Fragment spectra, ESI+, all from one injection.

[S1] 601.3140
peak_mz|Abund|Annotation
177.0291|35|C4H11NaO4P+
179.0686|93|
215.0462|14|
259.0356|139|
315.0987|344|
316.1023|54|
371.1269|14|C15H25NaO7P+
427.1843|16|C19H33NaO7P+ (C9H18O3 lost)
443.1836|33|C19H33NaO8P+ (C9H18O2 lost)
445.1988|13|
471.1776|89|C20H33NaO9P+ (C8H18O lost)
472.1823|25|
499.2444|114|
500.2456|25|
501.2619|41|
502.2637|13|
527.2391|157|C24H41NaO9P+ (C4H10O lost)
528.2424|39|
545.2505|155|C24H43NaO10P+ (C4H8 lost)
546.2563|42|
599.4130|14|
601.3145|999|C28H51NaO10P+ precursor
Interpretation: Ion C28H51NaO10P+, likely [M+Na]+ of C28H51O10P; structure open. A better scan would help confirm this. Elutes at 8.2 min.

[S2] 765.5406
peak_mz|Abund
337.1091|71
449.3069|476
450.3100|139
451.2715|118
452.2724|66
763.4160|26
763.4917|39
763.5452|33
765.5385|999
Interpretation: Best ion formula, uncertain: C42H79NaO8P+. This ion alone may not settle the call. Elutes at 7.9 min.

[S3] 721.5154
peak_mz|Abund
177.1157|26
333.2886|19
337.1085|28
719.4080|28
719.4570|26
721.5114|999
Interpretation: Best ion formula, uncertain: C36H74NaO12+. This ion alone may not settle the call. Elutes at 8.0 min.

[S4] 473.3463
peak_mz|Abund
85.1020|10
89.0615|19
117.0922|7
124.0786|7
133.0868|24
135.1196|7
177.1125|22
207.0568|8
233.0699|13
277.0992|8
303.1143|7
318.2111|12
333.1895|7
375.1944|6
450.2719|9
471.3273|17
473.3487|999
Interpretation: Best ion formula, uncertain: C24H50NaO7+. A better scan would help confirm this. Elutes at 7.3 min.

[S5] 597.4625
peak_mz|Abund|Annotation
85.1029|189|C6H13+
89.0617|633|C4H9O2+
105.0342|73|C7H5O+
111.1193|70|
117.0956|80|
133.0869|999|C6H13O3+
134.0932|87|
149.0600|250|C9H9O2+
163.0762|187|C10H11O2+
177.0863|72|
177.1134|495|C8H17O4+
233.0794|402|
283.1795|73|
381.0985|672|
382.1010|97|
407.0621|104|
415.2557|136|C18H39O10+ (C13H26 lost)
428.2691|74|
479.1730|442|
571.3505|84|
595.3857|575|
595.8680|100|
Interpretation: Ion C31H65O10+, likely [M+H]+ of C31H64O10; structure open. Class: Organooxygen compounds. A better scan would help confirm this. Elutes at 7.3 min.
Possible structures for C31H64O10 [M+H]+ (probability): CCCCCCCCCCCCCOCCOCCOCCOCCOCCOCCOCCOCCOCCO: 0.21; CC(C)CCCCCCCCCCOCCOCCOCCOCCOCCOCCOCCOCCOCCO: 0.03; CCCCCCCCCCC(C)COCCOCCOCCOCCOCCOCCOCCOCCOCCO: 0.03; not listed: 0.73

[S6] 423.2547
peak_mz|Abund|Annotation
134.9854|113|C3H4O4P+
152.9963|477|C3H6O5P+
162.9807|344|C4H4O5P+
180.9912|999|C4H6O6P+
181.9947|45|
199.0021|169|
237.0539|41|C8H14O6P+ (C12H26O lost)
Interpretation: Tentatively dibutyl 2-dibutoxyphosphorylbutanedioate, CCCCOC(=O)CC(C(=O)OCCCC)P(=O)(OCCCC)OCCCC (C20H39O7P, [M+H]+). A better scan would help confirm this. Elutes at 7.4 min.
Possible structures for C20H39O7P [M+H]+ (probability): dibutyl 2-dibutoxyphosphorylbutanedioate, CCCCOC(=O)CC(C(=O)OCCCC)P(=O)(OCCCC)OCCCC: 0.51; not listed: 0.49

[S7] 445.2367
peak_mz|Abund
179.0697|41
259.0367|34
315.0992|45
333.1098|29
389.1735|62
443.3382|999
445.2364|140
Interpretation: Best ion formula, uncertain: C20H39NaO7P+. A better scan would help confirm this. Much of the strong signal is not assigned to this ion. Elutes at 7.5 min.

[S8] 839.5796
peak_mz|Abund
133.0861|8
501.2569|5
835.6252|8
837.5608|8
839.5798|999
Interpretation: Best ion formula, uncertain: C41H84NaO15+. A better scan would help confirm this. Elutes at 7.4 min.

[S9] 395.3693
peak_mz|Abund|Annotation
93.0703|244|C7H9+
105.0704|257|C8H9+
107.0869|158|C8H11+
109.1029|175|C8H13+
119.0874|239|C9H11+
123.1172|191|C9H15+
131.0847|288|C10H11+
133.1028|410|C10H13+
135.1166|189|C10H15+
145.1026|999|C11H13+
147.1162|665|C11H15+
157.0997|290|C12H13+
159.1182|926|C12H15+
161.1355|253|
173.1326|234|C13H17+
175.1515|186|
185.1304|216|
199.1493|278|C15H19+ (C14H28 lost)
213.1649|176|C16H21+ (C13H26 lost)
255.2116|189|C19H27+ (C10H20 lost)
337.1001|157|
395.3687|970|C29H47+ precursor
Interpretation: Ion C29H47+, likely [M+H-2H2O]+ of C29H50O2; structure open. Class: Steroids and steroid derivatives. Elutes at 7.7 min.

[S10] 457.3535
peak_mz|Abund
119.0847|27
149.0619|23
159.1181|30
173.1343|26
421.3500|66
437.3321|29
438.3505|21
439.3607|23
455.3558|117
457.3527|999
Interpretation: Best ion formula, uncertain: C30H47O3+. What was isolated is the M+2 isotope of that ion. Elutes at 8.1 min.

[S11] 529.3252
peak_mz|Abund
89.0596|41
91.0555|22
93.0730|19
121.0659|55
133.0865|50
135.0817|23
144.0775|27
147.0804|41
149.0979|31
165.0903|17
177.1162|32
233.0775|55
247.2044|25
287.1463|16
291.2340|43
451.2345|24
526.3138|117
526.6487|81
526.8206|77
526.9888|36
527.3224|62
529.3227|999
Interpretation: Ion formula C26H51NaO7P+; adduct and structure open. This ion alone may not settle the call. Elutes at 7.1 min.

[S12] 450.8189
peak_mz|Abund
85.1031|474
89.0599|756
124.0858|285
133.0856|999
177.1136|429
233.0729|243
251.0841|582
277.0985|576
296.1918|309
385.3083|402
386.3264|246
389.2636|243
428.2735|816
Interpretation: Fragments with one fitting formula: 89.0599 C4H9O2+, 85.1031 C6H13+. Possible markers: 89.0599 (polyethylene glycol unit). Elutes at 7.3 min.

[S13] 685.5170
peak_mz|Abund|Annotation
85.1037|66|
87.0463|62|
89.0626|400|
99.1182|45|C7H15+
113.1348|66|
117.0935|135|
127.1505|58|
131.0703|47|C6H11O3+
133.0874|999|C6H13O3+
177.1146|448|
178.1189|81|
183.2109|186|C13H27+
221.1409|130|C10H21O5+
227.2387|56|C15H31O+
271.2679|98|
503.3101|72|C22H47O12+ (C13H26 lost)
619.4449|72|C33H63O10+ (C2H10O2 lost)
620.4599|52|
636.4102|67|
641.4853|46|C33H69O11+ (C2H4O lost)
682.4493|65|
683.4274|159|
Interpretation: Best ion formula, uncertain: C35H73O12+. A better scan would help confirm this. Elutes at 7.4 min.
Possible structures for C35H72O12 [M+H]+ (probability): CCCCCCCCCCCCCOCCOCCOCCOCCOCCOCCOCCOCCOCCOCCOCCO: 0.23; not listed: 0.77

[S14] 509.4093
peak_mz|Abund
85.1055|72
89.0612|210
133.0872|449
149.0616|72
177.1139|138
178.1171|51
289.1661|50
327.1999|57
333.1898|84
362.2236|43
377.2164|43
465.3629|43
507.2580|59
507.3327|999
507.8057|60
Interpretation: Ion formula C27H57O8+; adduct and structure open. A better scan would help confirm this. Elutes at 7.3 min.

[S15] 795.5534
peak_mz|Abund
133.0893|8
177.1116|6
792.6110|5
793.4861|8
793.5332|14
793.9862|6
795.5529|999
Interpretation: Best ion formula, uncertain: C39H80NaO14+. This ion alone may not settle the call. Elutes at 7.2 min.

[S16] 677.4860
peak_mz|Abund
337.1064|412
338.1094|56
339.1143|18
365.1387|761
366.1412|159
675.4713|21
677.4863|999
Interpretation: Best ion formula, uncertain: C34H70NaO11+. This ion alone may not settle the call. Elutes at 7.8 min.

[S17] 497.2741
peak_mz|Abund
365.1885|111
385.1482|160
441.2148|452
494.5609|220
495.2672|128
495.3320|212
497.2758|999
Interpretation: Ion formula C28H43NaO4P+; adduct and structure open. This ion alone may not settle the call. Elutes at 8.2 min.

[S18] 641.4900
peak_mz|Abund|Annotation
85.1020|29|
89.0612|97|C4H9O2+
133.0870|197|C6H13O3+
177.1138|78|C8H17O4+
221.1416|24|
325.2010|999|C18H29O5+
326.2047|196|
337.1066|693|
338.1102|132|
339.1177|24|
639.3855|33|
Interpretation: Ion C33H69O11+, likely [M+H]+ of C33H68O11; structure open. Class: Organooxygen compounds. A better scan would help confirm this. Elutes at 7.4 min.
Possible structures for C33H68O11 [M+H]+ (probability): C13-Alcohol-10-ethoxylate, CCCCCCCCCCCCCOCCOCCOCCOCCOCCOCCOCCOCCOCCOCCO: 0.27; not listed: 0.73

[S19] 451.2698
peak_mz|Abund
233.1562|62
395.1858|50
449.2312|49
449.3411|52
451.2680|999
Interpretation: Best ion formula, uncertain: C23H40NaO7+. This ion alone may not settle the call. Elutes at 7.8 min.

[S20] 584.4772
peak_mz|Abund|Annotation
89.0618|847|C4H9O2+
133.0878|798|C6H13O3+
177.1150|999|
558.0209|666|
567.4505|827|C30H63O9+ (NH3 lost)
581.4103|372|
Interpretation: Best ion formula, uncertain: C30H66NO9+. A better scan would help confirm this. Elutes at 8.0 min.

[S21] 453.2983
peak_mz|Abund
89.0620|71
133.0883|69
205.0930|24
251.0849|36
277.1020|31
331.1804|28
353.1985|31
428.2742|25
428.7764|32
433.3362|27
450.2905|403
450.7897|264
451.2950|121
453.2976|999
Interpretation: Best ion formula, uncertain: C27H42NaO4+. This ion alone may not settle the call. Elutes at 7.2 min.

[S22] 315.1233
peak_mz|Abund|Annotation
105.0346|259|C7H5O+
106.0369|38|
149.0610|999|C9H9O2+ (C9H10O3 lost)
150.0637|101|
Interpretation: Likely Diethylene glycol dibenzoate, O=C(OCCOCCOC(=O)c1ccccc1)c1ccccc1 or a close isomer (C18H18O5, [M+H]+). Elutes at 7.9 min.
Possible structures for C18H18O5 [M+H]+ (probability): Diethylene glycol dibenzoate, O=C(OCCOCCOC(=O)c1ccccc1)c1ccccc1: 0.42; not listed: 0.58

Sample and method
Organism: Homo sapiens
Acquired on: maXis
Preparation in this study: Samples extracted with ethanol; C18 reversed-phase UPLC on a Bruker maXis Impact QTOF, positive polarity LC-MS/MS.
Method: C18 RP-UPLC maXis Impact positive mode
Clinical group: healthy late preterm infant
Material: skin swab
